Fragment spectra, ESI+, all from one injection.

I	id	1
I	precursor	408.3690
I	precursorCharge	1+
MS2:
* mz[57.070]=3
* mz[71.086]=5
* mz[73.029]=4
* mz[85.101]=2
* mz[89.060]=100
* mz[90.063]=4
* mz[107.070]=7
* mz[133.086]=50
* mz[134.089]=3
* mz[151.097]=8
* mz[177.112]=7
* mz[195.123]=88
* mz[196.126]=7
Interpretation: [M+NH4]+ of C22H46O5; a weak lead is 2-[2-[2-(2-tetradecoxyethoxy)ethoxy]ethoxy]ethanol, CCCCCCCCCCCCCCOCCOCCOCCOCCO or something close to it. Class: Organooxygen compounds. Retention 6.5 min.
Chance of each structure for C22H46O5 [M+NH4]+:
  64% 2-[2-[2-(2-tetradecoxyethoxy)ethoxy]ethoxy]ethanol, CCCCCCCCCCCCCCOCCOCCOCCOCCO
  36% something else
Peak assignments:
  195.123 C8H19O5+
  151.097 C6H15O4+
  107.070 C4H11O3+
  73.029 C3H5O2+
  71.086 C5H11+

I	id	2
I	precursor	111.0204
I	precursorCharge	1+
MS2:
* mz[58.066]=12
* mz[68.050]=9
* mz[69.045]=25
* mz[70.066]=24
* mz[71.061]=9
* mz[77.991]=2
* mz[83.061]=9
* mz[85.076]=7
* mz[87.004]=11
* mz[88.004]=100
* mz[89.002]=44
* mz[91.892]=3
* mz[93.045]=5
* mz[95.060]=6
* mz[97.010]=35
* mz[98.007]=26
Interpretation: No confident match or formula. Retention 6.7 min.

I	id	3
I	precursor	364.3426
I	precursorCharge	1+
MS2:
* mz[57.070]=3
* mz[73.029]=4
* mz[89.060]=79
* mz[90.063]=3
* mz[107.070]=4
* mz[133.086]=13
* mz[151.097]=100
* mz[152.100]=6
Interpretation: [M+NH4]+ of C20H42O4; a weak lead is 2-[2-(2-tetradecoxyethoxy)ethoxy]ethanol, CCCCCCCCCCCCCCOCCOCCOCCO or something close to it. Class: Organooxygen compounds. Retention 6.5 min.
Chance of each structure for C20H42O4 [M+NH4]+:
  59% 2-[2-(2-tetradecoxyethoxy)ethoxy]ethanol, CCCCCCCCCCCCCCOCCOCCOCCO
  41% something else
Peak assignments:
  151.097 C6H15O4+
  107.070 C4H11O3+
  73.029 C3H5O2+

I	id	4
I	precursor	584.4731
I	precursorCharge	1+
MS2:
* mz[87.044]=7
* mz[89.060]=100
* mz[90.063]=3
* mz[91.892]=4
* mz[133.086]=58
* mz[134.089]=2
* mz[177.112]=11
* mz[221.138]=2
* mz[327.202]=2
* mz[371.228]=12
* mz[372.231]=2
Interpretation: [M+NH4]+ of C30H62O9; a weak lead is CCCCCCCCCCCCCCOCCOCCOCCOCCOCCOCCOCCOCCO or something close to it. Class: Organooxygen compounds. Retention 6.4 min.
Chance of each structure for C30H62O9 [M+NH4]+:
  59% CCCCCCCCCCCCCCOCCOCCOCCOCCOCCOCCOCCOCCO
  41% something else
Peak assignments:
  371.228 C16H35O9+
  177.112 C8H17O4+
  133.086 C6H13O3+
  89.060 C4H9O2+
  87.044 C4H7O2+

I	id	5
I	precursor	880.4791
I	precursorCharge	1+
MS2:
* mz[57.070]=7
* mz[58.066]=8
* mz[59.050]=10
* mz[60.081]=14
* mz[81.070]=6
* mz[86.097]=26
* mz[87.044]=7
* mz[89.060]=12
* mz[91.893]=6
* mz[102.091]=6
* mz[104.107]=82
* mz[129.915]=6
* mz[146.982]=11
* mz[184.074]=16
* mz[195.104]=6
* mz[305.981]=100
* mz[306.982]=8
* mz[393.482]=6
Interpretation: Fragments with one fitting formula: 104.107 C5H14NO+, 102.091 C5H12NO+, 89.060 C4H9O2+, 87.044 C4H7O2+, 86.097 C5H12N+, 81.070 C6H9+, 60.081 C3H10N+, 59.050 C3H7O+, 58.066 C3H8N+, 57.070 C4H9+. Retention 6.3 min.

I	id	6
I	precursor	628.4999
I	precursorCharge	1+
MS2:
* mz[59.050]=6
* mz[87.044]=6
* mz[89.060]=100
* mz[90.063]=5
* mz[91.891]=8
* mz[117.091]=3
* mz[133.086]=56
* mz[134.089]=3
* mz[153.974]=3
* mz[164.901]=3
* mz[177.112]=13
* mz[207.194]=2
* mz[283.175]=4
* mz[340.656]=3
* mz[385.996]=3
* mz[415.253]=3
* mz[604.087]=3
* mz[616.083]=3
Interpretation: [M+NH4]+ of C32H66O10; a weak lead is CCCCCCCCCCCCCCOCCOCCOCCOCCOCCOCCOCCOCCOCCO or something close to it. Class: Organooxygen compounds. Retention 6.3 min.
Chance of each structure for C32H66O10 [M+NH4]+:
  64% CCCCCCCCCCCCCCOCCOCCOCCOCCOCCOCCOCCOCCOCCO
  36% something else
Peak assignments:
  177.112 C8H17O4+
  133.086 C6H13O3+
  89.060 C4H9O2+
  87.044 C4H7O2+
  59.050 C3H7O+

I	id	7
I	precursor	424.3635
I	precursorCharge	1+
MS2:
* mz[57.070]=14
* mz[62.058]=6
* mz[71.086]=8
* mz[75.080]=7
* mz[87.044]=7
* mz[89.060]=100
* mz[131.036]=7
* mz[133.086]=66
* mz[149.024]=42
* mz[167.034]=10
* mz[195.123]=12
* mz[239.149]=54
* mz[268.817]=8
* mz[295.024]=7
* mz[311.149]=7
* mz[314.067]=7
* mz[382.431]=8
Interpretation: [M+NH4]+ of C22H46O6; probably Laureth-5, CCCCCCCCCCCCOCCOCCOCCOCCOCCO or a near isomer. Class: Organooxygen compounds. Retention 6.6 min.
Chance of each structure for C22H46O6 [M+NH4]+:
  24% Laureth-5, CCCCCCCCCCCCOCCOCCOCCOCCOCCO
  16% CCCCCCCCCCC(C)OCCOCCOCCOCCOCCO
  5% CCCCCCCCCC(CC)OCCOCCOCCOCCOCCO
  4% CCCCCCCC(CCCC)OCCOCCOCCOCCOCCO
  51% something else
Peak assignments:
  239.149 C10H23O6+
  195.123 C8H19O5+
  87.044 C4H7O2+
  75.080 C4H11O+
  71.086 C5H11+
  57.070 C4H9+

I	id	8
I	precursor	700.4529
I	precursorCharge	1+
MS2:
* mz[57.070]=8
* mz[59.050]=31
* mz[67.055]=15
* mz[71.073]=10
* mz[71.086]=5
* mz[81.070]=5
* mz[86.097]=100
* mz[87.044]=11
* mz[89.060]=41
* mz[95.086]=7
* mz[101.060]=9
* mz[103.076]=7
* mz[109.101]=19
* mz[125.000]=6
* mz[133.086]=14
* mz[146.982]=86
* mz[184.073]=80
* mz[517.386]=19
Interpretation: Best ion formula, uncertain: C35H68NNaO9P+. Retention 6.5 min.
Peak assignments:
  517.386 C30H54NaO5+
  146.982 C2H5NaO4P+
  109.101 C8H13+
  103.076 C5H11O2+
  101.060 C5H9O2+
  95.086 C7H11+
  87.044 C4H7O2+
  86.097 C5H12N+
  81.070 C6H9+
  71.086 C5H11+
  67.055 C5H7+
  59.050 C3H7O+
  57.070 C4H9+

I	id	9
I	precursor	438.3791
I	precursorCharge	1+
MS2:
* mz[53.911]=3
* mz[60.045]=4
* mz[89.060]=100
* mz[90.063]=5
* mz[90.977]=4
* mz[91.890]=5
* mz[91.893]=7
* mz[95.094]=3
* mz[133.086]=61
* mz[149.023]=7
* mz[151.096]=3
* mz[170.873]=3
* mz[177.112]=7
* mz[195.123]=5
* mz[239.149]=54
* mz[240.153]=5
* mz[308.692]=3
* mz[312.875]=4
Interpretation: C23H52NO6+; most likely C23H48O6 as [M+NH4]+. No structure assigned. Class: Organooxygen compounds. Retention 6.6 min.
Chance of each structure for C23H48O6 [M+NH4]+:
  13% 2-[2-[2-[2-(2-tridecoxyethoxy)ethoxy]ethoxy]ethoxy]ethanol, CCCCCCCCCCCCCOCCOCCOCCOCCOCCO
  8% CCCCCCCCCCCC(C)OCCOCCOCCOCCOCCO (in silico)
  3% CCCCCCCC(CCCCC)OCCOCCOCCOCCOCCO
  76% something else
Peak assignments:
  239.149 C10H23O6+
  195.123 C8H19O5+

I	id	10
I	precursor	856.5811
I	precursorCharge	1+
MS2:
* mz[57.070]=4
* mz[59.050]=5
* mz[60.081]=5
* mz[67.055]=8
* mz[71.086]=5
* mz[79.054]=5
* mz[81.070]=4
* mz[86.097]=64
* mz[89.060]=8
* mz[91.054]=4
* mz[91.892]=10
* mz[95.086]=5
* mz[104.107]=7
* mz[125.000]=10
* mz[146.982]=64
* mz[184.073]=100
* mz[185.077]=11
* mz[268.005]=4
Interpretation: Best ion formula, uncertain: C48H84NNaO8P+. Class: Glycerophospholipids. Retention 6.4 min.
Peak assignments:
  146.982 C2H5NaO4P+
  104.107 C5H14NO+
  95.086 C7H11+
  91.054 C7H7+
  86.097 C5H12N+
  79.054 C6H7+
  71.086 C5H11+
  67.055 C5H7+
  60.081 C3H10N+
  59.050 C3H7O+

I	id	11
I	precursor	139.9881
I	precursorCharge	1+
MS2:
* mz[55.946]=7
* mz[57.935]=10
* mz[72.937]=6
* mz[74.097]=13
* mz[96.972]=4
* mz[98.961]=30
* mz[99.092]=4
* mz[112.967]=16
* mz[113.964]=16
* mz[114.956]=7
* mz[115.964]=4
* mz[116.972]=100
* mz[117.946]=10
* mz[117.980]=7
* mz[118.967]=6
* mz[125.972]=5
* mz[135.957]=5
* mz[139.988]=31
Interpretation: Reads as inorganic or metal-containing ion. Retention 6.5 min.

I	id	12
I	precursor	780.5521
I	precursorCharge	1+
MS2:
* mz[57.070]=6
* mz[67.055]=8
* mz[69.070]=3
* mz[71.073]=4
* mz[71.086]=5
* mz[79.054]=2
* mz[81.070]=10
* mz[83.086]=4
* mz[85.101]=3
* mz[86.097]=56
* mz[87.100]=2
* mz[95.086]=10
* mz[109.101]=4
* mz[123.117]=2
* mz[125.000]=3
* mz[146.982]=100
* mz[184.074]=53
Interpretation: Best ion formula, uncertain: C44H79NO8P+. Class: Glycerophospholipids. Retention 6.5 min.
Peak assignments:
  184.074 C5H15NO4P+
  109.101 C8H13+
  95.086 C7H11+
  86.097 C5H12N+
  81.070 C6H9+
  71.086 C5H11+
  67.055 C5H7+
  57.070 C4H9+

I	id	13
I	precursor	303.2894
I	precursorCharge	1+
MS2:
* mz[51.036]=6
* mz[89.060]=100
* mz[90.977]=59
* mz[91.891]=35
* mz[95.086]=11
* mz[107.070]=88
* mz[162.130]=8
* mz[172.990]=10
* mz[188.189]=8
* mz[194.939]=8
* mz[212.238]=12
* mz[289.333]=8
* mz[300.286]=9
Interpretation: [M+H]+ of C18H38O3; a weak lead is 2-(2-tetradecoxyethoxy)ethanol, CCCCCCCCCCCCCCOCCOCCO or something close to it. Retention 6.6 min.
Chance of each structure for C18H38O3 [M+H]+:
  52% 2-(2-tetradecoxyethoxy)ethanol, CCCCCCCCCCCCCCOCCOCCO
  48% something else
Peak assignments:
  107.070 C4H11O3+
  95.086 C7H11+

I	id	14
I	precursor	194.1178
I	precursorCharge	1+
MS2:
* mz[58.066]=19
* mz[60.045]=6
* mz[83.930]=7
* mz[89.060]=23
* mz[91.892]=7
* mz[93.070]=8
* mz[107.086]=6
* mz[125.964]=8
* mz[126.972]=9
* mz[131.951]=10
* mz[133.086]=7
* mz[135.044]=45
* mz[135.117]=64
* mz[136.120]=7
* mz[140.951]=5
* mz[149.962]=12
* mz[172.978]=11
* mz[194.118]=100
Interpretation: Best ion formula, uncertain: C11H16NO2+. Retention 6.5 min.
Chance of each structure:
  30% (3-carboxyphenyl)methyl-trimethylazanium, C[N+](C)(C)Cc1cccc(C(=O)O)c1 as [M]+
  17% (4-carboxyphenyl)methyl-trimethylazanium, C[N+](C)(C)Cc1ccc(C(=O)O)cc1 as [M]+
  7% 1,3-Benzodioxolylbutanamine, CCC(N)Cc1ccc2c(c1)OCO2 as [M+H]+
  46% something else
Peak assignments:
  194.118 C11H16NO2+ (precursor)
  135.117 C10H15+ loss of CHNO2
  135.044 C8H7O2+ loss of C3H9N
  107.086 C8H11+ loss of C3H5NO2
  93.070 C7H9+
  60.045 C2H6NO+
  58.066 C3H8N+

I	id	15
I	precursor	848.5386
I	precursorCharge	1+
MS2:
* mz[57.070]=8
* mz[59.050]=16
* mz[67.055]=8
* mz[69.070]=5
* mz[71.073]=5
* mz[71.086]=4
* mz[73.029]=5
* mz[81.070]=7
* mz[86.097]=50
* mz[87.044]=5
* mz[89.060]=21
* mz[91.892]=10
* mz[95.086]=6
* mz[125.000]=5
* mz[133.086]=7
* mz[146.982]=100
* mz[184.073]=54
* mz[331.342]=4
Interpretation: Fragments with one fitting formula: 133.086 C6H13O3+, 95.086 C7H11+, 89.060 C4H9O2+, 86.097 C5H12N+, 81.070 C6H9+, 67.055 C5H7+, 59.050 C3H7O+, 57.070 C4H9+. Retention 6.6 min.

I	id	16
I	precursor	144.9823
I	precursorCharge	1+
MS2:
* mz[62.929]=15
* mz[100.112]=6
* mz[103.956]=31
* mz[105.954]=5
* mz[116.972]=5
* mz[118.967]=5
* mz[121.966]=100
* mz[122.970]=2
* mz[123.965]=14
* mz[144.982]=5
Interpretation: Reads as inorganic or metal-containing ion. Retention 6.4 min.

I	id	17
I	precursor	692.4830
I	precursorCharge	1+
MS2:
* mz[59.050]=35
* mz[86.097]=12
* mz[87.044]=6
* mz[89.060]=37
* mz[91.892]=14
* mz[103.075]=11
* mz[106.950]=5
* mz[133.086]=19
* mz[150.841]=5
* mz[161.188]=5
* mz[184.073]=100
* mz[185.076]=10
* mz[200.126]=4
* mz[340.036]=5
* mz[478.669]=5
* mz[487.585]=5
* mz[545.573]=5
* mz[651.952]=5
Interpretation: Fragments with one fitting formula: 133.086 C6H13O3+, 103.075 C5H11O2+, 89.060 C4H9O2+, 87.044 C4H7O2+, 86.097 C5H12N+, 59.050 C3H7O+. Retention 6.7 min.

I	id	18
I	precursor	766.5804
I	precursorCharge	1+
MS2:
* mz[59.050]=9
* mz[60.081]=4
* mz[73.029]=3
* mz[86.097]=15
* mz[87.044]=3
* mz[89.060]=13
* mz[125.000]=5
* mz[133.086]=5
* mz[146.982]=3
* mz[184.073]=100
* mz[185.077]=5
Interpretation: Fragments with one fitting formula: 89.060 C4H9O2+, 86.097 C5H12N+, 59.050 C3H7O+. Retention 6.3 min.

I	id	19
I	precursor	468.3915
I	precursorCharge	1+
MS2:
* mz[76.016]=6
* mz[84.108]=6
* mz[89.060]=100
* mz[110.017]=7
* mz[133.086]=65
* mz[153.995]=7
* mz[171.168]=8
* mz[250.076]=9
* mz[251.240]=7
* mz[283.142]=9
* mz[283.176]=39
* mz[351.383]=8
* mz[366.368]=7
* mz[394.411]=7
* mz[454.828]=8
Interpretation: C24H54NO7+; most likely C24H50O7 as [M+NH4]+. No structure assigned. Class: Organooxygen compounds. This scan alone may not settle the call. Retention 6.3 min.
Chance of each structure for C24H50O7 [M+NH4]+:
  12% Hexaethylene glycol monododecyl ether, CCCCCCCCCCCCOCCOCCOCCOCCOCCOCCO
  4% CCCCCCCCCCC(C)OCCOCCOCCOCCOCCOCCO (in silico)
  4% CCCCCCCC(CCCC)OCCOCCOCCOCCOCCOCCO
  80% something else
Peak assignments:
  283.176 C12H27O7+

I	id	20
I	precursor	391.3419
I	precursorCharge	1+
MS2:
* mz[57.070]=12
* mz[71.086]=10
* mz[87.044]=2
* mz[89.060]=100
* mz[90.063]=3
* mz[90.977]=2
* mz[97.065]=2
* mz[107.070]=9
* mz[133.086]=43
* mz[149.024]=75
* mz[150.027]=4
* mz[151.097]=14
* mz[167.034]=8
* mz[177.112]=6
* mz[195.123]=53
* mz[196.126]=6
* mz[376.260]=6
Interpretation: [M+H]+ of C22H46O5; a weak lead is 2-[2-[2-(2-tetradecoxyethoxy)ethoxy]ethoxy]ethanol, CCCCCCCCCCCCCCOCCOCCOCCOCCO or something close to it. Class: Organooxygen compounds. Retention 6.5 min.
Chance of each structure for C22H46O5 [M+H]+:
  65% 2-[2-[2-(2-tetradecoxyethoxy)ethoxy]ethoxy]ethanol, CCCCCCCCCCCCCCOCCOCCOCCOCCO
  35% something else
Peak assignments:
  195.123 C8H19O5+
  151.097 C6H15O4+
  107.070 C4H11O3+
  71.086 C5H11+
  57.070 C4H9+

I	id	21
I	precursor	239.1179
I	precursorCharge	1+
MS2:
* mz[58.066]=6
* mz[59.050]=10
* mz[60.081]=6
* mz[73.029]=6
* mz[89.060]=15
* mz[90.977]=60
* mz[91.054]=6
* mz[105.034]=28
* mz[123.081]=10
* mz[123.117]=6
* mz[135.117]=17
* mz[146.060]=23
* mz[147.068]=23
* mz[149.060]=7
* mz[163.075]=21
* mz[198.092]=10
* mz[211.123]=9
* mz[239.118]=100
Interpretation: Best ion formula, uncertain: C15H15N2O+. This spectrum alone may not be enough to confirm it. Retention 6.5 min.

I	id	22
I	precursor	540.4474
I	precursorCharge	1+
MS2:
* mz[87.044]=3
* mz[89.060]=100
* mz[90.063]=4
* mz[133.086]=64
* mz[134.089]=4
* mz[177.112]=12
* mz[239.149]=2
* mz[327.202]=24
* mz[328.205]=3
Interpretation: [M+NH4]+ of C28H58O8; a weak lead is CCCCCCCCCCCCCCOCCOCCOCCOCCOCCOCCOCCO or something close to it. Class: Organooxygen compounds. Retention 6.4 min.
Chance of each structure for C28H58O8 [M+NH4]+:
  60% CCCCCCCCCCCCCCOCCOCCOCCOCCOCCOCCOCCO
  40% something else
Peak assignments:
  327.202 C14H31O8+

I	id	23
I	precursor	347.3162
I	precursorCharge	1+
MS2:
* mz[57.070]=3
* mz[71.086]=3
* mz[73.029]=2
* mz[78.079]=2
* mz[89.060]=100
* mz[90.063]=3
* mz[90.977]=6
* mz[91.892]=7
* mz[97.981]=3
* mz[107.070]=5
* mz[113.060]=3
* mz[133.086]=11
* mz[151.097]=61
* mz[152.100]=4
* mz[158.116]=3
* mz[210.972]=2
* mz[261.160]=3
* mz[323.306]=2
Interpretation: [M+H]+ of C20H42O4; probably 2-[2-(2-tetradecoxyethoxy)ethoxy]ethanol, CCCCCCCCCCCCCCOCCOCCOCCO or a near isomer. Class: Organooxygen compounds. Retention 6.5 min.
Chance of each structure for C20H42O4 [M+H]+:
  74% 2-[2-(2-tetradecoxyethoxy)ethoxy]ethanol, CCCCCCCCCCCCCCOCCOCCOCCO
  26% something else
Peak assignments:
  151.097 C6H15O4+
  107.070 C4H11O3+

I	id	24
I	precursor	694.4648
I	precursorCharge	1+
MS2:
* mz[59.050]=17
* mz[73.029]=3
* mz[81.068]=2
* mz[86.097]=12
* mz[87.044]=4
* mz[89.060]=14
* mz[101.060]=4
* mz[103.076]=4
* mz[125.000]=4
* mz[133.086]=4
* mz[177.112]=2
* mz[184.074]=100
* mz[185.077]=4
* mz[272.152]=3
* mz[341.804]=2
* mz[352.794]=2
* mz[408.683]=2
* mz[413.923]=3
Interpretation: Best ion formula, uncertain: C35H69NO10P+. Retention 6.5 min.
Peak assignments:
  184.074 C5H15NO4P+
  101.060 C5H9O2+
  86.097 C5H12N+
  59.050 C3H7O+

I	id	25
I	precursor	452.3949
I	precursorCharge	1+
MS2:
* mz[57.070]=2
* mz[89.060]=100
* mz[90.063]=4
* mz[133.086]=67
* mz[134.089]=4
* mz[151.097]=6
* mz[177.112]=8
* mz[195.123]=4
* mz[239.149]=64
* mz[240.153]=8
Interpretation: [M+NH4]+ of C24H50O6; probably CCCCCCCCCCCCCCOCCOCCOCCOCCOCCO or a near isomer. Class: Organooxygen compounds. Retention 6.5 min.
Chance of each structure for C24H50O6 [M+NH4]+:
  75% CCCCCCCCCCCCCCOCCOCCOCCOCCOCCO
  25% something else
Peak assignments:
  239.149 C10H23O6+
  195.123 C8H19O5+
  151.097 C6H15O4+

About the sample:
Sample origin: Mus musculus
Mass spectrometer: Q Exactive
Sample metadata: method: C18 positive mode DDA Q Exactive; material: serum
Study: Maternal Infant Mouse Antibiotics
